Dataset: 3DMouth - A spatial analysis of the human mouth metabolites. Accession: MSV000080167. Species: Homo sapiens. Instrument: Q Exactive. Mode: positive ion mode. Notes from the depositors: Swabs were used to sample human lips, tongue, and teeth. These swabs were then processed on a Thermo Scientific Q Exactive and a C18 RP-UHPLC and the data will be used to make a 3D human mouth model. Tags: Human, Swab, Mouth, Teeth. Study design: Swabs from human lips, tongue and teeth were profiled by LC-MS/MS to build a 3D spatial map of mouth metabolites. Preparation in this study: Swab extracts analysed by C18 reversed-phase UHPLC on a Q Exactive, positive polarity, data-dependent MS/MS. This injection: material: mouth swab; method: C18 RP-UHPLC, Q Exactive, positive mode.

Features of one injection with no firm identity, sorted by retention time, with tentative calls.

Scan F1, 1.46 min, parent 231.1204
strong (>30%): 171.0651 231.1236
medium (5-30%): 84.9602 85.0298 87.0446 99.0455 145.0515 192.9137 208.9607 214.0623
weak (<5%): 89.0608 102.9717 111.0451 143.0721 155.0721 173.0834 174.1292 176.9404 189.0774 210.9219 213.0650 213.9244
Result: Formula: undetermined. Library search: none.

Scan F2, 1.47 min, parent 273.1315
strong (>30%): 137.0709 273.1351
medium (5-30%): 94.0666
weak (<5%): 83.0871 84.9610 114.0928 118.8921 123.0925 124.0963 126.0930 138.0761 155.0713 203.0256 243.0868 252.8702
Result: The ion at 137.0709 would be the monomer if this is a proton-bound dimer. Fragments with one fitting formula: 126.0930 C7H12NO+, 123.0925 C7H11N2+, 94.0666 C6H8N+. Formula: undetermined. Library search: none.

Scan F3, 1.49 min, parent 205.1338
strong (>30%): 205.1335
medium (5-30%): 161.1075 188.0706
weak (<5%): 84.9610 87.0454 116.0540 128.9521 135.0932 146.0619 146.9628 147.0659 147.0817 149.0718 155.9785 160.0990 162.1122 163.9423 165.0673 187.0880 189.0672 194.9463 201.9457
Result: C12H17N2O+; most likely C12H16N2O as [M+H]+. No structure assigned.

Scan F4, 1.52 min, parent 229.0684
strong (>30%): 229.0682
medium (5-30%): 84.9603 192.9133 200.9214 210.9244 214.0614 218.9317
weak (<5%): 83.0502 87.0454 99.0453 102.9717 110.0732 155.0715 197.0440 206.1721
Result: Neutral losses: CH4O to 197.0440. Fragments with one fitting formula: 87.0454 C4H7O2+. Formula: undetermined. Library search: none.

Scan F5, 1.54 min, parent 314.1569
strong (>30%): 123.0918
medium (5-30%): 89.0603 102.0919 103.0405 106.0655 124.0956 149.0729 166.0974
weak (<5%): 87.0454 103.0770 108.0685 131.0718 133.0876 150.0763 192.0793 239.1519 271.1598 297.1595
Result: Fragments with one fitting formula: 106.0655 C7H8N+, 89.0603 C4H9O2+. Formula: undetermined. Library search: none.

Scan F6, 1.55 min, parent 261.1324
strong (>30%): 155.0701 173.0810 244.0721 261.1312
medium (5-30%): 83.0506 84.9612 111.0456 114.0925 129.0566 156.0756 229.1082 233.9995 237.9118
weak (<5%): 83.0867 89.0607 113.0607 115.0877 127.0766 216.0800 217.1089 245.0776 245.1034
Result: Tentatively pentaethylene glycol, OCCOCCOCCOCCOCCO (C10H22O6, [M+Na]+). This ion alone may not settle the call.
Peak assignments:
- 83.0506 C5H7O+
- 89.0607 C4H9O2+
- 111.0456 C6H7O2+
- 113.0607 C6H9O2+
- 127.0766 C7H11O2+
- 173.0810 C8H13O4+
- 261.1312 precursor

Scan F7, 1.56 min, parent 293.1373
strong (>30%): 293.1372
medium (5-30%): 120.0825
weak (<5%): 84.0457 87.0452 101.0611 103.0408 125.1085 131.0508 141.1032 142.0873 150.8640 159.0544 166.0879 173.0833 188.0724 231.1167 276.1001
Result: Fragments with one fitting formula: 125.1085 C7H13N2+, 101.0611 C5H9O2+, 87.0452 C4H7O2+, 84.0457 C4H6NO+. Formula: undetermined. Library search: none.

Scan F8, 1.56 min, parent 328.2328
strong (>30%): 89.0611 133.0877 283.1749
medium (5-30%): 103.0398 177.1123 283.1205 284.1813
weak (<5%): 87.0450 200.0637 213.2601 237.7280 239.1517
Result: Tentatively CCOCCOCCOCCOCCOCCOCCO (C14H30O7, [M+NH4]+). Likely class: Organooxygen compounds.
Candidates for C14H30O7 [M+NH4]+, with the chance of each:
- CCOCCOCCOCCOCCOCCOCCO (0.62)
- not listed (0.38)
Peak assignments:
- 87.0450 C4H7O2+
- 89.0611 C4H9O2+
- 103.0398 C4H7O3+
- 177.1123 C8H17O4+
- 283.1749 C12H27O7+

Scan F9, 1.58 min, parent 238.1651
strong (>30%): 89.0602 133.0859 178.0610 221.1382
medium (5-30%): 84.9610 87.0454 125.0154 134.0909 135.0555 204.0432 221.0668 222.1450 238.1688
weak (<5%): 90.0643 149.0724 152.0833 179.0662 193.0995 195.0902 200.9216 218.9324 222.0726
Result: Tentatively 15-Crown-5, C1COCCOCCOCCOCCO1 (C10H20O5, [M+NH4]+). Likely class: Organooxygen compounds.
Candidates, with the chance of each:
- 15-Crown-5, C1COCCOCCOCCOCCO1 as [M+NH4]+ (0.59)
- 2-[2-[2-[2-(2-aminoethoxy)ethoxy]ethoxy]ethoxy]ethanol, NCCOCCOCCOCCOCCO as [M+H]+ (0.05)
- not listed (0.36)
Peak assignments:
- 87.0454 C4H7O2+
- 89.0602 C4H9O2+
- 221.1382 C10H21O5+

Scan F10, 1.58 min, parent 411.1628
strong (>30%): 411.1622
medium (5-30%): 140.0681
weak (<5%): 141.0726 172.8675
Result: The ion is C18H28NaO9+. This ion alone may not settle the call.

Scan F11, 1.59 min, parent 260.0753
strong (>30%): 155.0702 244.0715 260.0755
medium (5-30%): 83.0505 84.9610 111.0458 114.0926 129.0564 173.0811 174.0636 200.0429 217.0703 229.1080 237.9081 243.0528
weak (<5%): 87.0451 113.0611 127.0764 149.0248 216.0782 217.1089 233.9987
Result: Tentative composition C9H11N5NaO3+. This scan alone may not settle the call.
Peak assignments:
- 83.0505 C5H7O+
- 87.0451 C4H7O2+
- 111.0458 C6H7O2+
- 129.0564 C6H9O3+
- 200.0429 C8H7N3NaO2+
- 217.0703 C8H10N4NaO2+
- 260.0755 precursor

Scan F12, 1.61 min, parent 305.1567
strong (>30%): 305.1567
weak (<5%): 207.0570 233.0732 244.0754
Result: Tentative composition C12H26NaO7+. This scan alone may not settle the call.

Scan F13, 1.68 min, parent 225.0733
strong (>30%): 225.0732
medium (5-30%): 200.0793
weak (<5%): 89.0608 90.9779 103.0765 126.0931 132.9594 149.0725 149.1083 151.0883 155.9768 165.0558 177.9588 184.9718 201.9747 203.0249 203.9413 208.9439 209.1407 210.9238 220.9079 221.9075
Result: The ion is C9H14NaO5+. This ion alone may not settle the call.

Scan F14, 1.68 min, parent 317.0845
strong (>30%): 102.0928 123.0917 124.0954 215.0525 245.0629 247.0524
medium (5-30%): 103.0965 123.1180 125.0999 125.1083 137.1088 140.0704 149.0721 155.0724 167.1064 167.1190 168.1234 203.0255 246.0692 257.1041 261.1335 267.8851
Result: Fragments with one fitting formula: 137.1088 C8H13N2+, 102.0928 C5H12NO+. Formula: undetermined. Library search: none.

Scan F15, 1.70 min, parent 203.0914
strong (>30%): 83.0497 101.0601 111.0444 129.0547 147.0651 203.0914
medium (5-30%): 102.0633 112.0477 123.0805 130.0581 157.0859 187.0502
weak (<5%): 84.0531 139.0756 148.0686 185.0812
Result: C9H15O5+; most likely C9H14O5 as [M+H]+. No structure assigned.
Candidates, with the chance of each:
- 6-(2,3-dihydroxypropoxy)-6-oxohexanoic acid, O=C(O)CCCCC(=O)OCC(O)CO as [M+H-H2O]+ (0.09)
- 6-(oxiran-2-ylmethoxy)-6-oxohexanoic acid, O=C(O)CCCCC(=O)OCC1CO1 as [M+H]+ (0.03)
- O=C1CCCCC(=O)OCC(O)CO1 as [M+H]+ (in silico) (0.03)
- not listed (0.85)
Peak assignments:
- 83.0497 C5H7O+
- 101.0601 C5H9O2+
- 111.0444 C6H7O2+
- 123.0805 C8H11O+
- 129.0547 C6H9O3+
- 147.0651 C6H11O4+
- 157.0859 C8H13O3+
- 203.0914 precursor

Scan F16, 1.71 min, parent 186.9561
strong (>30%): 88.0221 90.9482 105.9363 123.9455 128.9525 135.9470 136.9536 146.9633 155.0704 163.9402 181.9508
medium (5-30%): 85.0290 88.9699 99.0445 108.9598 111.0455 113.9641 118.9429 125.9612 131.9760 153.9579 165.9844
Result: Likely inorganic or metal-containing ion.

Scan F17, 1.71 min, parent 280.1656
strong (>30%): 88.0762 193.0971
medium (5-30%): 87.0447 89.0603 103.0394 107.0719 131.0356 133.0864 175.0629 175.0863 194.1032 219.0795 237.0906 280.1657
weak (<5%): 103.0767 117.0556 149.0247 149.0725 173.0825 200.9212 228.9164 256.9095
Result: Tentative composition C14H22N3O3+.
Peak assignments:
- 87.0447 C4H7O2+
- 88.0762 C4H10NO+
- 103.0394 C4H7O3+
- 103.0767 C5H11O2+
- 107.0719 C4H11O3+
- 149.0725 C8H9N2O+
- 175.0863 C10H11N2O+
- 193.0971 C10H13N2O2+
- 280.1657 precursor

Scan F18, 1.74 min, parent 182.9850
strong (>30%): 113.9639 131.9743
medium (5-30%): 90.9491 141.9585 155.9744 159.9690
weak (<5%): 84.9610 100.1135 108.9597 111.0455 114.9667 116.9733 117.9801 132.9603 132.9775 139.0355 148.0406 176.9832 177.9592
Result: Likely inorganic or metal-containing ion.

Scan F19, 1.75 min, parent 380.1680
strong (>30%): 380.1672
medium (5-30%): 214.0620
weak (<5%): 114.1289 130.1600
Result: C18H23N5NaO3+; most likely C18H23N5O3 as [M+Na]+. No structure assigned. This ion alone may not settle the call.
Peak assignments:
- 114.1289 C7H16N+
- 380.1672 precursor

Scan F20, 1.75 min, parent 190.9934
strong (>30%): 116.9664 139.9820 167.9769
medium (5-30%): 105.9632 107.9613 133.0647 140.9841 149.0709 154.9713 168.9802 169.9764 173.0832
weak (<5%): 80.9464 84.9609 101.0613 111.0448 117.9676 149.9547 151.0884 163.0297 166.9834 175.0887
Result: Likely inorganic or metal-containing ion.

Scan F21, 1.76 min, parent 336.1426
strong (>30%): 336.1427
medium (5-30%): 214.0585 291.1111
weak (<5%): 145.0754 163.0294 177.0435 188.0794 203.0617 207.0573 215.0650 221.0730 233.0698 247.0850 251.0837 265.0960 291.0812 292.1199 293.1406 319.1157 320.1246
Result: Tentative composition C16H19N5NaO2+. This scan alone may not settle the call.
Peak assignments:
- 188.0794 C8H11N3NaO+
- 207.0573 C13H7N2O+
- 214.0585 C9H9N3NaO2+
- 221.0730 C14H9N2O+
- 251.0837 C15H11N2O2+
- 319.1157 C16H16N4NaO2+
- 336.1427 precursor

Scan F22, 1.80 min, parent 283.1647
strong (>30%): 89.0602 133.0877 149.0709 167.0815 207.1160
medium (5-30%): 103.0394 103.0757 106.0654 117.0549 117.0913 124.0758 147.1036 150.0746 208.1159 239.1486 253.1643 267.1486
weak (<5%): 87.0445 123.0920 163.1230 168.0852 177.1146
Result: Tentative composition C14H23N2O4+.
Peak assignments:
- 87.0445 C4H7O2+
- 103.0394 C4H7O3+
- 103.0757 C5H11O2+
- 106.0654 C7H8N+
- 117.0549 C5H9O3+
- 117.0913 C6H13O2+
- 124.0758 C7H10NO+
- 149.0709 C8H9N2O+
- 163.1230 C10H15N2+
- 167.0815 C8H11N2O2+
